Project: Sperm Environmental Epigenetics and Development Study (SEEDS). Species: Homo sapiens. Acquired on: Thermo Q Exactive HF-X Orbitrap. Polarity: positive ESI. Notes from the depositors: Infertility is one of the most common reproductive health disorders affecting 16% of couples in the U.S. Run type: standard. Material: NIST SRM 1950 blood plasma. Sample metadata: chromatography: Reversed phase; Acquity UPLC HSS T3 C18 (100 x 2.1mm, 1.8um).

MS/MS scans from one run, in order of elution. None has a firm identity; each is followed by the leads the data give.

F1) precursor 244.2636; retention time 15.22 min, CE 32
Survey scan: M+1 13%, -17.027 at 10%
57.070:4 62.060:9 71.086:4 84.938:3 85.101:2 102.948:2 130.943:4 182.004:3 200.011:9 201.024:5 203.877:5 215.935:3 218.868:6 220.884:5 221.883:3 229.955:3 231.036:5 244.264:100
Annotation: Ion C15H34NO+, likely [M+H]+ of C15H33NO; structure open.

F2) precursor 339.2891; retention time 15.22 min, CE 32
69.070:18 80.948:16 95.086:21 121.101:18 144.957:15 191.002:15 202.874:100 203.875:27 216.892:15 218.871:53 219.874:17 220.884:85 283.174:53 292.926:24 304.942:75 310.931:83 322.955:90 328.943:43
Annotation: Ion formula probably C21H39O3+. Another ion of the same compound would help confirm this. Some main peaks are unassigned, so the spectrum may be mixed. The spectrum may be mixed.

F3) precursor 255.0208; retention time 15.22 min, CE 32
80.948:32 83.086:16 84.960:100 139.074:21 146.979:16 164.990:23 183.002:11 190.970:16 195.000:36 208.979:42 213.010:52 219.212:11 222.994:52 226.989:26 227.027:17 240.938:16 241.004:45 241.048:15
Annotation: Reads as calcium adduct ion (CaC6H15O6S+). Confidence 0.57. The spectrum may be mixed.
